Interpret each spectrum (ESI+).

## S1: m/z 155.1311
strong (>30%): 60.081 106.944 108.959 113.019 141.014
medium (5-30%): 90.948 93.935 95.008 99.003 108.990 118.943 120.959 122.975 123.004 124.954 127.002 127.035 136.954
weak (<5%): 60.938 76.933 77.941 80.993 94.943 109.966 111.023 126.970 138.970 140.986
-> Unknown. RT = 15.9 min

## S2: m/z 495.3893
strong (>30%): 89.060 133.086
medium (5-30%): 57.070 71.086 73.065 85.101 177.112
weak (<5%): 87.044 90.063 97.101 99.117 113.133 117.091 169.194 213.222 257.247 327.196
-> [M+H]+ of C26H54O8; a weak lead is Dodecylheptaglycol, CCCCCCCCCCCCOCCOCCOCCOCCOCCOCCOCCO or something close to it. Likely class: Organooxygen compounds. (p = 0.50). RT = 15.8 min.
Annotated peaks: 57.070: C4H9+; 71.086: C5H11+; 73.065: C4H9O+; 85.101: C6H13+; 89.060: C4H9O2+; 99.117: C7H15+; 117.091: C6H13O2+; 133.086: C6H13O3+; 177.112: C8H17O4+
Ranked candidates for C26H54O8 [M+H]+: Dodecylheptaglycol, CCCCCCCCCCCCOCCOCCOCCOCCOCCOCCOCCO (50%); something else (50%)

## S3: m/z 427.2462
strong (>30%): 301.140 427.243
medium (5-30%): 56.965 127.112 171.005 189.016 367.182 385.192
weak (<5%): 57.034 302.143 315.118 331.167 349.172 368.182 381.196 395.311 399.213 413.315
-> No confident match or formula. RT = 15.7 min

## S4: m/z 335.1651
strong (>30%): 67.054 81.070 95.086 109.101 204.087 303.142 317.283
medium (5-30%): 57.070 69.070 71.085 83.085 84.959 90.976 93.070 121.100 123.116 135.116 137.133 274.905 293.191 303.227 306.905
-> Tentative formulas, best first: C22H23O3+ 0.22. RT = 15.5 min

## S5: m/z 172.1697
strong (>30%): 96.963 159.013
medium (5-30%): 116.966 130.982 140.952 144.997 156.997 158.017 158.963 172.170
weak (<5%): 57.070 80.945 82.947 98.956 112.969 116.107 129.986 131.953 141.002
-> Tentative composition C10H22NO+. The call may need more than this one scan. Some main peaks are unassigned, so the spectrum may be mixed. RT = 16.0 min

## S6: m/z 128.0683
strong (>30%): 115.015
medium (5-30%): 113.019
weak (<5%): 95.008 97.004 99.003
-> Ion formula C4H11NNaO2+; adduct and structure open. Another ion of the same compound would help confirm this. Some main peaks are unassigned, so the spectrum may be mixed. RT = 15.9 min

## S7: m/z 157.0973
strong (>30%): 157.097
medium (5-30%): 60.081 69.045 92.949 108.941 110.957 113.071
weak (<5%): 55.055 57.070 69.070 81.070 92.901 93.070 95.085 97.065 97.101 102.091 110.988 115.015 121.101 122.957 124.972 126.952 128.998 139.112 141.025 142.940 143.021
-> Tentative composition C7H13N2O2+. RT = 15.4 min

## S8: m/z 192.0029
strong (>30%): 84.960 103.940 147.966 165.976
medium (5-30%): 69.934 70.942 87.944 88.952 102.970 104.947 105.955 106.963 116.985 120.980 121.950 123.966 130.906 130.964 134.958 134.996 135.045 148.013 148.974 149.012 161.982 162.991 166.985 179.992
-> Reads as inorganic or metal-containing ion. (p = 0.80). RT = 15.4 min

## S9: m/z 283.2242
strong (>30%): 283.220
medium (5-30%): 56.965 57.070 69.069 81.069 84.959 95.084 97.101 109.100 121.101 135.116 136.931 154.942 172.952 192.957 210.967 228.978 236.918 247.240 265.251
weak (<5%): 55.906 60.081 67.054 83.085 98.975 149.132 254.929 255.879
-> Not annotated. RT = 15.3 min

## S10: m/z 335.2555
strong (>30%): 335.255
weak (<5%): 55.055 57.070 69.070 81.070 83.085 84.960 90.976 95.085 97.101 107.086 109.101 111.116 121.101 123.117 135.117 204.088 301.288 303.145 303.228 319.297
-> Mass differences fit CH4O to 303.228. RT = 15.7 min

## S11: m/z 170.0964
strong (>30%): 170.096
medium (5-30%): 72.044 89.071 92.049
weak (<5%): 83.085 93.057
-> Ion formula C12H12N+; adduct and structure open. RT = 16.0 min

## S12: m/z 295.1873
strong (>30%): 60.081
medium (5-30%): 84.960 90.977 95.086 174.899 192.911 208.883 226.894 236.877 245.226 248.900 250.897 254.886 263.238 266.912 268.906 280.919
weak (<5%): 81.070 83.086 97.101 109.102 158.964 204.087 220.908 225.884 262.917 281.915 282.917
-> Not annotated. RT = 15.7 min

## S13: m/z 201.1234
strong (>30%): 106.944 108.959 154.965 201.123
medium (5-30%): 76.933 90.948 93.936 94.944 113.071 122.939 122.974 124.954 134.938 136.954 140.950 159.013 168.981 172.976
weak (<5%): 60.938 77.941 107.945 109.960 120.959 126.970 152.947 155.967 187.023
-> Reads as inorganic or metal-containing ion. (p = 0.80). RT = 15.9 min

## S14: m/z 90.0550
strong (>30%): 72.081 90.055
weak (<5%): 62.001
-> Ion formula C3H8NO2+; adduct and structure open. A better scan would help confirm this. Some main peaks are unassigned, so the spectrum may be mixed. RT = 15.9 min

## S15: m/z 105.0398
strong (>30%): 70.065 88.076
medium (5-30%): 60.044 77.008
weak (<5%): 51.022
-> Unknown. RT = 15.8 min

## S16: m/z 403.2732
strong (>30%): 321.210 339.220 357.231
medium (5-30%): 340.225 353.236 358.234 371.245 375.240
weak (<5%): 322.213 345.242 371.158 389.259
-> Mass differences fit C2H4 to 375.240, C2H6O to 357.231. RT = 15.4 min

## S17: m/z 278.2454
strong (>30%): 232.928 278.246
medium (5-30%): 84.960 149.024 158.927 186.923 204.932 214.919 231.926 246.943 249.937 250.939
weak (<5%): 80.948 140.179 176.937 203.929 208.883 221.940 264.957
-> Reads as inorganic or metal-containing ion. (p = 0.80). RT = 15.9 min

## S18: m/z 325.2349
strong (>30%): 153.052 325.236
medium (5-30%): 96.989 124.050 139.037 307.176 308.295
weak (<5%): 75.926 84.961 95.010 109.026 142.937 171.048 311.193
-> Tentative formulas, best first: C17H34NaO4+ 0.14. RT = 15.5 min

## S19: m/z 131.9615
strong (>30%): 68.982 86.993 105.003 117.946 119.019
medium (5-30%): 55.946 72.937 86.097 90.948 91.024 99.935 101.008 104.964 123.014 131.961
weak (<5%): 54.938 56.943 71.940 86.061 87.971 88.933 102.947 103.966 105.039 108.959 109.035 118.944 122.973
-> Mass differences fit CH4O to 99.935. RT = 15.9 min

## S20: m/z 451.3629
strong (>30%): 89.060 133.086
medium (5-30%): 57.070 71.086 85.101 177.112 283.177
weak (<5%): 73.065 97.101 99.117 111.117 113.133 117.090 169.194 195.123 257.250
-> [M+H]+ of C24H50O7; a weak lead is Hexaethylene glycol monododecyl ether, CCCCCCCCCCCCOCCOCCOCCOCCOCCOCCO or something close to it. (p = 0.55). RT = 15.8 min.
Annotated peaks: 57.070: C4H9+; 71.086: C5H11+; 73.065: C4H9O+; 85.101: C6H13+
Ranked candidates for C24H50O7 [M+H]+: Hexaethylene glycol monododecyl ether, CCCCCCCCCCCCOCCOCCOCCOCCOCCOCCO (55%); something else (45%)

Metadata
Species: Mus musculus
MS platform: Q Exactive HF
Material: pancreatic islets
Project: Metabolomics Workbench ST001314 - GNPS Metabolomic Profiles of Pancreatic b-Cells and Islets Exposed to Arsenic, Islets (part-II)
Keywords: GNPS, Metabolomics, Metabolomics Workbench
